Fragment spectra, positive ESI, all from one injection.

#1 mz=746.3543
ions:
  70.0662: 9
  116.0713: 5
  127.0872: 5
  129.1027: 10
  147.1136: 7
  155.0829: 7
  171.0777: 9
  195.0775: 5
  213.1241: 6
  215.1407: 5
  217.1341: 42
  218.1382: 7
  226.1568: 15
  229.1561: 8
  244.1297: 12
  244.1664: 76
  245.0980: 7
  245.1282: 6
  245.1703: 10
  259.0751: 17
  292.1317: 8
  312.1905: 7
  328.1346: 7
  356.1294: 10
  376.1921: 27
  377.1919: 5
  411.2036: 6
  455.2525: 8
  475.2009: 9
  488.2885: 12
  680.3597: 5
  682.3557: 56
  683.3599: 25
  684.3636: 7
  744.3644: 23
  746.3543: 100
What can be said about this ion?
Low-mass fragments fit 171.0777 C7H11N2O3+, 155.0829 C7H11N2O2+, 147.1136 C6H15N2O2+, 127.0872 C6H11N2O+, 116.0713 C5H10NO2+, 70.0662 C4H8N+. Observed at 2.6 min.

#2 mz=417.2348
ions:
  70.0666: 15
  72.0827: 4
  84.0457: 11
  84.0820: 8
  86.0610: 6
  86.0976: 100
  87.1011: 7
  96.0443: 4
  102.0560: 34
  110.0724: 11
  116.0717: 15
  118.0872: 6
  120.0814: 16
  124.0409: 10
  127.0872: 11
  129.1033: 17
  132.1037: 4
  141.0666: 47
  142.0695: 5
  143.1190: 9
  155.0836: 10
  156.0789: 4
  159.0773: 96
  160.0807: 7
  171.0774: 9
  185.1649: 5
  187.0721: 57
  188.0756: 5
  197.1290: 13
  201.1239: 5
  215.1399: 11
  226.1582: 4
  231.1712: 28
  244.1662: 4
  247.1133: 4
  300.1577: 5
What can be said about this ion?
Low-mass fragments fit 171.0774 C7H11N2O3+, 159.0773 C6H11N2O3+, 143.1190 C7H15N2O+, 141.0666 C6H9N2O2+, 129.1033 C6H13N2O+, 127.0872 C6H11N2O+, 120.0814 C8H10N+, 118.0872 C5H12NO2+, 116.0717 C5H10NO2+, 102.0560 C4H8NO2+, 86.0976 C5H12N+, 86.0610 C4H8NO+. Observed at 2.3 min.

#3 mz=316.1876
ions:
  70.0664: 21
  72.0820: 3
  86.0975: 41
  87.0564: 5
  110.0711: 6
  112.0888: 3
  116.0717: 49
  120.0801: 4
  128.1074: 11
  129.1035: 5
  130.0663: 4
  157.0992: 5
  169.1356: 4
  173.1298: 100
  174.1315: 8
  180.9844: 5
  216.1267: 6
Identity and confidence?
C14H26N3O5+; most likely C14H25N3O5 as [M+H]+. No structure assigned. Class: Carboxylic acids and derivatives. Observed at 1.4 min.
Structure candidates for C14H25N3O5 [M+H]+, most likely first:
Ser-Ile-Pro, CCC(C)C(NC(=O)C(N)CO)C(=O)N1CCCC1C(=O)O 22%
Ser-Leu-Pro, CC(C)CC(NC(=O)C(N)CO)C(=O)N1CCCC1C(=O)O 17%
something else 61%
Assigned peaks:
173.1298 = C8H17N2O2+
129.1035 = C6H13N2O+
128.1074 = C7H14NO+
116.0717 = C5H10NO2+
110.0711 = C5H8N3+
87.0564 = C3H7N2O+
86.0975 = C5H12N+
70.0664 = C4H8N+

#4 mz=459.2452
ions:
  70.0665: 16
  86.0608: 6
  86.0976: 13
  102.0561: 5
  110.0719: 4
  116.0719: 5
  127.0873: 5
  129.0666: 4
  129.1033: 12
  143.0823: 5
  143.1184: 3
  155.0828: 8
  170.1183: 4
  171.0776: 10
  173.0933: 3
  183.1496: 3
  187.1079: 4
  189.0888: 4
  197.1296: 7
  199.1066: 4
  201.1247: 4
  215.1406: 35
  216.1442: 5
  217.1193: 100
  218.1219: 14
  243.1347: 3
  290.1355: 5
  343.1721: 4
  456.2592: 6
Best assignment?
C20H35N4O8+; most likely C20H34N4O8 as [M+H]+. No structure assigned. Class: Polypeptides. Observed at 1.4 min.
Structure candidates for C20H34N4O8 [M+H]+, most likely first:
CCC(C)C(NC(=O)C(N)CCC(=O)O)C(=O)N1CCCC1C(=O)NC(C(=O)O)C(C)O (in silico) 16%
CC(C)CC(NC(=O)C(N)CCC(=O)O)C(=O)N1CCCC1C(=O)NC(C(=O)O)C(C)O (in silico) 4%
something else 80%
Assigned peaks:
290.1355 = C11H20N3O6+
217.1193 = C9H17N2O4+
215.1406 = C10H19N2O3+
197.1296 = C10H17N2O2+
189.0888 = C7H13N2O4+
171.0776 = C7H11N2O3+
155.0828 = C7H11N2O2+
143.0823 = C6H11N2O2+
129.1033 = C6H13N2O+
127.0873 = C6H11N2O+
116.0719 = C5H10NO2+
102.0561 = C4H8NO2+
86.0976 = C5H12N+
86.0608 = C4H8NO+
70.0665 = C4H8N+

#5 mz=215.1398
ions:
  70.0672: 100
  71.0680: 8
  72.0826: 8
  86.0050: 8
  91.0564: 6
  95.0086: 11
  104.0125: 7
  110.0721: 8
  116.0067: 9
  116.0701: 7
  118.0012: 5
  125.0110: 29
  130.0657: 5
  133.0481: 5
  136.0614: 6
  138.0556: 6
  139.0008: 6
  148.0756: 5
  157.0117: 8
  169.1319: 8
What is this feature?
C10H19N2O3+; most likely C10H18N2O3 as [M+H]+. No structure assigned. Much of the strong signal is not assigned to this ion. Observed at 1.2 min.

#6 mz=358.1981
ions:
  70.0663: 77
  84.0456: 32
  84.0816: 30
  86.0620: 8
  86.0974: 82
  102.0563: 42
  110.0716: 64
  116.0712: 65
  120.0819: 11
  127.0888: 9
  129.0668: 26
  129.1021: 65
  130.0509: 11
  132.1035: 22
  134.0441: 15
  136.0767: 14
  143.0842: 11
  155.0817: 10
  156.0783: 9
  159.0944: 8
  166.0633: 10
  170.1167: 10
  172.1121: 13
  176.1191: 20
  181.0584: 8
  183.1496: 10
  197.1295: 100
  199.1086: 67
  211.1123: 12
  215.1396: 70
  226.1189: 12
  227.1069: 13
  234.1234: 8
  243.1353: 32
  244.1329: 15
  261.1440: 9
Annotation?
[M+H]+ of C16H27N3O6; a weak lead is Ile-Glu-Pro, CCC(C)C(N)C(=O)NC(CCC(=O)O)C(=O)N1CCCC1C(=O)O or something close to it. Class: Carboxylic acids and derivatives. Observed at 1.9 min.
Structure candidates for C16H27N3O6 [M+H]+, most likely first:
Glu-Leu-Pro, CC(C)CC(NC(=O)C(N)CCC(=O)O)C(=O)N1CCCC1C(=O)O 9%
Ile-Glu-Pro, CCC(C)C(N)C(=O)NC(CCC(=O)O)C(=O)N1CCCC1C(=O)O 5%
Leu-Glu-Pro, CC(C)CC(N)C(=O)NC(CCC(=O)O)C(=O)N1CCCC1C(=O)O 4%
Glu-Ile-Pro, CCC(C)C(NC(=O)C(N)CCC(=O)O)C(=O)N1CCCC1C(=O)O 3%
something else 79%
Assigned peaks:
243.1353 = C11H19N2O4+
227.1069 = C13H13N3O+•
215.1396 = C10H19N2O3+
211.1123 = C15H15O+
199.1086 = C9H15N2O3+
197.1295 = C10H17N2O2+
183.1496 = C10H19N2O+
176.1191 = C10H14N3+
172.1121 = C12H14N+
156.0783 = C6H10N3O2+
155.0817 = C7H11N2O2+
136.0767 = C8H10NO+
132.1035 = C6H14NO2+
130.0509 = C5H8NO3+
129.1021 = C6H13N2O+
129.0668 = C5H9N2O2+
120.0819 = C8H10N+
116.0712 = C5H10NO2+
110.0716 = C5H8N3+
102.0563 = C4H8NO2+
86.0974 = C5H12N+
84.0816 = C5H10N+
84.0456 = C4H6NO+
70.0663 = C4H8N+

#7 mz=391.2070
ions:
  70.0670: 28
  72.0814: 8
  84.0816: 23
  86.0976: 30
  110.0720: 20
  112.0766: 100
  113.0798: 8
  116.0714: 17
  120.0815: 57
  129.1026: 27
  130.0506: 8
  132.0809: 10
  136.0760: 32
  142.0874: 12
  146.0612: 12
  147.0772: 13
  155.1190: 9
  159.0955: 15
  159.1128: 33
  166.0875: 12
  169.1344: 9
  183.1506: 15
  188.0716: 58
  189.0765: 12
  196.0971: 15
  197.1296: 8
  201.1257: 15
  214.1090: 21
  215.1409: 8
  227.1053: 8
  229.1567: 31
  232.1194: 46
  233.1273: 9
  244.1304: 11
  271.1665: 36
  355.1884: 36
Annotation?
Low-mass fragments fit 169.1344 C9H17N2O+, 166.0875 C9H12NO2+, 155.1190 C8H15N2O+, 147.0772 C5H11N2O3+, 142.0874 C7H12NO2+, 132.0809 C9H10N+, 130.0506 C5H8NO3+, 120.0815 C8H10N+, 116.0714 C5H10NO2+, 112.0766 C6H10NO+, 110.0720 C5H8N3+, 86.0976 C5H12N+, 84.0816 C5H10N+, 72.0814 C4H10N+. Observed at 2.7 min.

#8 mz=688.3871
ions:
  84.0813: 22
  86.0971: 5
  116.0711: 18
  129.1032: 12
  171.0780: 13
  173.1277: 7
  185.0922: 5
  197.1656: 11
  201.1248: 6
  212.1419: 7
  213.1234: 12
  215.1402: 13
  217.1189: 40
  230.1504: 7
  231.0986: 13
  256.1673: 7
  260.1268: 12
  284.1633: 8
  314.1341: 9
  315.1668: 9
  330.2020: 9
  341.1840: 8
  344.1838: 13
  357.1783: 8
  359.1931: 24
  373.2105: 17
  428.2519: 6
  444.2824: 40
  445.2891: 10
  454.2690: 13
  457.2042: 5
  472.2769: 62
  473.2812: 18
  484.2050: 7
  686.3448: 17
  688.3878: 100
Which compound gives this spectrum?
Low-mass fragments fit 129.1032 C6H13N2O+, 116.0711 C5H10NO2+, 86.0971 C5H12N+, 84.0813 C5H10N+. Observed at 2.0 min.

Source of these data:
Sample origin: Bacteroides vulgatus
Acquired on: impact HD
Study design: Four human gut bacteria were grown anaerobically for 48 h in diluted BHI medium, some with a mix of reference chemical compounds added. Extracts were analysed by LC-MS/MS to find microbial biotransformation of the compounds. Uninoculated medium controls are included.
This injection: setting: anaerobic; treatment: reference chemical compound mix; medium: diluted BHI; strain: ATCC 8482; material: bacterial culture; time: 48 h; extract: methanol-water (1:1)
Data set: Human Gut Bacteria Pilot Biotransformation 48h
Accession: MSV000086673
